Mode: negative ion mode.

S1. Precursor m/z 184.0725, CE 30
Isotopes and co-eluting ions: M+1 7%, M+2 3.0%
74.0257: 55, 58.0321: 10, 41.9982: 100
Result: Best ion formula, uncertain: C7H10N3O3-. (p = 0.68). Retention time: 252 s.
Assigned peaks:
m/z 41.9982 CNO-
m/z 74.0257 C2H4NO2-
Possible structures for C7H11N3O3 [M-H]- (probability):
N#CCCC(N)C(=O)NCC(=O)O (in silico) 0.10
NC1=NC(C(=O)NCC(=O)O)CC1 (in silico) 0.03
not listed 0.87

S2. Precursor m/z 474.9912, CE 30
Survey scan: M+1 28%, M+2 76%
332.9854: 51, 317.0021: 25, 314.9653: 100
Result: Likely inorganic or metal-containing ion. A better scan would help confirm this. (p = 0.78). Retention time: 253 s.

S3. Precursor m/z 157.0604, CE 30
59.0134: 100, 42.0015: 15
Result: C6H9N2O3-; most likely C6H10N2O3 as [M-H]-. No structure assigned. (p = 0.83) The spectrum may be mixed. Retention time: 253 s.
Assigned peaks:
m/z 59.0134 C2H3O2-

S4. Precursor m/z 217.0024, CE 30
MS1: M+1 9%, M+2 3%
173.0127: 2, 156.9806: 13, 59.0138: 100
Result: Best ion formula, uncertain: C7H6ClN2O4-. (p = 0.54). Retention time: 253 s.
Assigned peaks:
m/z 59.0138 C2H3O2-
m/z 156.9806 C5H2ClN2O2-

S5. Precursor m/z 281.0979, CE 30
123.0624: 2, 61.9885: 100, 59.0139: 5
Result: Ion formula C9H17N2O8-; adduct and structure open. A better scan would help confirm this. (p = 0.94) The spectrum may be mixed. Retention time: 255 s.
Assigned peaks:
m/z 59.0139 C2H3O2-

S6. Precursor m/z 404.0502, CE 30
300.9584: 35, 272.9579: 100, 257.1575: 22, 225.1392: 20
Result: Best ion formula, uncertain: C19H19BrNO4-. (p = 0.51) The spectrum may be mixed. Retention time: 256 s.
Assigned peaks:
m/z 272.9579 C13H6BrO2-

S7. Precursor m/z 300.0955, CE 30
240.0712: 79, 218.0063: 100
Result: Best ion formula, uncertain: C10H14N5O6-. Another ion of the same compound would help confirm this. (p = 0.59) The spectrum may be mixed. Retention time: 258 s.
Assigned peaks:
m/z 240.0712 C8H10N5O4-

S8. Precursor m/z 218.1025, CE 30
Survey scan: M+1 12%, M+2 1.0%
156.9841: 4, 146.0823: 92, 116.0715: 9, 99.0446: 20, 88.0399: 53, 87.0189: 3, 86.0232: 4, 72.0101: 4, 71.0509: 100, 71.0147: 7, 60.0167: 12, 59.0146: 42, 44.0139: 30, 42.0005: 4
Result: Likely pantothenic acid, CC(C)(CO)C(O)C(=O)NCCC(=O)O (C9H17NO5, [M-H]-). (p = 0.75). Retention time: 258 s.
Assigned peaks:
m/z 44.0139 CH2NO-
m/z 59.0146 C2H3O2- acetate or sugar cross-ring ion
m/z 71.0147 C3H3O2-
m/z 71.0509 C4H7O- (piece *C(C)(C)CO)
m/z 72.0101 C2H2NO2-
m/z 88.0399 C3H6NO2-
m/z 99.0446 C5H7O2-
m/z 116.0715 C5H10NO2-
m/z 146.0823 C6H12NO3- (piece *NC(=O)C(O)C(C)(C)CO)
Possible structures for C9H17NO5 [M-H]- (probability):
pantothenic acid, CC(C)(CO)C(O)C(=O)NCCC(=O)O 0.75
CC(C)(CO)C(O)C(=O)OCCC(N)=O 0.04
not listed 0.21

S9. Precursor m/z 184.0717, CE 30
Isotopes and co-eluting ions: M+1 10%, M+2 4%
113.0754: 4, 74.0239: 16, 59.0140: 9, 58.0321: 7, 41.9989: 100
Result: Best ion formula, uncertain: C7H10N3O3-. (p = 0.68). Retention time: 259 s.
Assigned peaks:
m/z 41.9989 CNO-
m/z 59.0140 C2H3O2-
m/z 74.0239 C2H4NO2-
Possible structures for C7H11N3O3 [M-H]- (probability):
N#CCCC(N)C(=O)NCC(=O)O (in silico) 0.10
NC1=NC(C(=O)NCC(=O)O)CC1 (in silico) 0.03
not listed 0.87

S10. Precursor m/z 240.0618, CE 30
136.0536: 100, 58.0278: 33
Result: Best ion formula, uncertain: C9H10N3O5-. Another ion of the same compound would help confirm this. (p = 0.75). Retention time: 259 s.

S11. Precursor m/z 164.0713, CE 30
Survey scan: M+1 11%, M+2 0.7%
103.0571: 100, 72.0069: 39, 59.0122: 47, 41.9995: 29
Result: Likely Phenylalanine, NC(Cc1ccccc1)C(=O)O (C9H11NO2, [M-H]-). A better scan would help confirm this. (p = 0.80). Retention time: 259 s.
Assigned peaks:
m/z 41.9995 CNO-
m/z 59.0122 C2H3O2- acetate or sugar cross-ring ion
m/z 103.0571 C8H7-
Possible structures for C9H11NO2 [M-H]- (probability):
Phenylalanine, NC(Cc1ccccc1)C(=O)O 0.80
2-amino-2-cyclohepta-2,4,6-trien-1-ylacetic acid, NC(C(=O)O)C1C=CC=CC=C1 0.04
not listed 0.16

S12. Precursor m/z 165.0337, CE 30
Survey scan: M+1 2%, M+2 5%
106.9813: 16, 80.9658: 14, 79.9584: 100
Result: Likely inorganic or metal-containing ion. (p = 0.80). Retention time: 261 s.

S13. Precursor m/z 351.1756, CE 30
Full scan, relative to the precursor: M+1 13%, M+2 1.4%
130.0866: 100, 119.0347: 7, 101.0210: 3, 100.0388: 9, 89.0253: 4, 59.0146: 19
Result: Best ion formula, uncertain: C14H27N2O8-. (p = 0.52). Retention time: 262 s.
Assigned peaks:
m/z 59.0146 C2H3O2-
m/z 100.0388 C4H6NO2-
m/z 119.0347 C4H7O4-
m/z 130.0866 C6H12NO2-

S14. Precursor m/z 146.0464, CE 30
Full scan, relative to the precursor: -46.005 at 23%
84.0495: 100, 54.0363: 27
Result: Ion formula C5H8NO4-; adduct and structure open. A better scan would help confirm this. Much of the strong signal is not assigned to this ion. Retention time: 262 s.

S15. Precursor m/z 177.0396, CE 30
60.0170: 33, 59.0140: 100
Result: Best ion formula, uncertain: C6H9O6-. (p = 0.68) The spectrum may be mixed. Retention time: 263 s.
Assigned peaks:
m/z 59.0140 C2H3O2-

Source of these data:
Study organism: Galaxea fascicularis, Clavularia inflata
Acquired on: ABI Sciex 6600 TripleTOF
Run details: method: HILIC, negative mode; material: whole coral holobiont; treatment: heat stress (33 °C); time: 72 h; chromatography: HILIC; ACQUITY UPLC BEH Amide (100 x 2.1mm,1.7um)
Title: Lineage-Specific Thermal Tolerance Mechanisms in Stony and Soft Corals: Insights from Photophysiology and Metabolomics
